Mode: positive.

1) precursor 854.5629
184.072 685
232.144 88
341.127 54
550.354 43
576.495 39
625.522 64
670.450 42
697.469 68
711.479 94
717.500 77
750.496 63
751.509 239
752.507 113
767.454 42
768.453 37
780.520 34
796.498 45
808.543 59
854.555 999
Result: Tentatively PC(18:4(6Z,9Z,12Z,15Z)/PGF1alpha), CCC=CCC=CCC=CCC=CCCCCC(=O)OCC(COP(=O)([O-])OCC[N+](C)(C)C)OC(=O)CCCCCCC1C(O)CC(O)C1C=CC(O)CCCCC or a related isomer (C46H80NO11P, [M+H]+). Estimated probability 0.51. Retention time: 5.6 min.
Structure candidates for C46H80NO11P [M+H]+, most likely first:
- 0.12 CCC=CCC(O)C=CC1C2CC(OO2)C1CC=CCCCC(=O)OC(COC(=O)CCCCCCCC=CCCCCCCCC)COP(=O)([O-])OCC[N+](C)(C)C
- 0.09 PC(18:4(6Z,9Z,12Z,15Z)/PGF1alpha), CCC=CCC=CCC=CCC=CCCCCC(=O)OCC(COP(=O)([O-])OCC[N+](C)(C)C)OC(=O)CCCCCCC1C(O)CC(O)C1C=CC(O)CCCCC
- 0.03 CCCCCCCCC=CCC=CCC=CCCCC(=O)OC(COC(=O)CC=CCC1C(O)CC(O)C1C=CC(O)CCCCC)COP(=O)([O-])OCC[N+](C)(C)C
- 0.76 other
Assigned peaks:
- 184.072 = C5H15NO4P+
- 232.144 = C15H20O2+•
- 750.496 = C45H68NO8+
- 808.543 = C45H79NO9P+
- 854.555 = precursor

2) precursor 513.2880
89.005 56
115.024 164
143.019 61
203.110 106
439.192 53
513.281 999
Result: Best ion formula, uncertain: C28H42NaO7+. Another ion of the same compound would help confirm this. Retention time: 5.5 min.

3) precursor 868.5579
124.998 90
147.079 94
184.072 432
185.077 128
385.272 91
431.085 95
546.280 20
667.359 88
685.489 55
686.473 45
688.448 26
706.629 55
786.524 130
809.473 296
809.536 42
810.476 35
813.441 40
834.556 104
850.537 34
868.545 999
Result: C50H79NO9P+; most likely C50H78NO9P as [M+H]+. No structure assigned. Estimated probability 0.80. Retention time: 5.8 min.
Assigned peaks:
- 147.079 = C10H11O+
- 184.072 = C9H12O4+•
- 546.280 = C26H45NO9P+
- 667.359 = C38H54NO7P+•
- 688.448 = C43H63NO4P+
- 809.473 = C47H70O9P+
- 850.537 = C50H77NO8P+
- 868.545 = precursor

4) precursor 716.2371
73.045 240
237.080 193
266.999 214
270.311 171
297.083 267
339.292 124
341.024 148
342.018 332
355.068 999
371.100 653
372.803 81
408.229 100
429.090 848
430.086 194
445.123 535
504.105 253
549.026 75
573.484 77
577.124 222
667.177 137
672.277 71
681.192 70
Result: Likely siloxane background ion. Estimated probability 0.95. Retention time: 5.6 min.

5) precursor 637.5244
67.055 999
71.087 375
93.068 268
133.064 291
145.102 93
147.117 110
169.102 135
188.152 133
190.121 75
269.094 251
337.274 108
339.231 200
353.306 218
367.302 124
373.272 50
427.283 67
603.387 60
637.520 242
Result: Best ion formula, uncertain: C42H69O4+. Estimated probability 0.79. Retention time: 5.6 min.
Assigned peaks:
- 67.055 = C5H7+
- 71.087 = C5H11+
- 133.064 = C9H9O+
- 145.102 = C11H13+
- 147.117 = C11H15+
- 169.102 = C13H13+
- 337.274 = C21H37O3+
- 339.231 = C23H31O2+
- 353.306 = C22H41O3+
- 373.272 = C24H37O3+
- 427.283 = C27H39O4+
- 637.520 = precursor

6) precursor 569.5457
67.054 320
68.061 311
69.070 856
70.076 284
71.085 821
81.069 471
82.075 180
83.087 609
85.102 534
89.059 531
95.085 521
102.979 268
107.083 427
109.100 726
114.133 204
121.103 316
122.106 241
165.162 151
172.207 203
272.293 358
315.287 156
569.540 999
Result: Fragments with one fitting formula: 172.207 C11H26N+, 95.085 C7H11+, 89.059 C4H9O2+, 85.102 C6H13+, 71.085 C5H11+, 69.070 C5H9+, 67.054 C5H7+. Retention time: 5.7 min.

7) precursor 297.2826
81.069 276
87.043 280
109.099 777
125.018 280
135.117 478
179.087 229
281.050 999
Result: Best ion formula, uncertain: C19H37O2+. A better scan would help confirm this. Some main peaks are unassigned, so the spectrum may be mixed. Retention time: 5.5 min.

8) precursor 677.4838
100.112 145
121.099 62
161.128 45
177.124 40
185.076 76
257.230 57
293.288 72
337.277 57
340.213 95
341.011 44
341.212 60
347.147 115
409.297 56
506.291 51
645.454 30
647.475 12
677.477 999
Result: Precursor loses CH4O to 645.454. Fragments with one fitting formula: 100.112 C6H14N+. Retention time: 5.6 min.

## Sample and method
Mass spectrometer: 6560 Q-TOF LC/MS
Study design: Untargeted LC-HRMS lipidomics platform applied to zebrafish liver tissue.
Run type: pooled QC
Data set: Lipidomics of zebrafish liver tissues
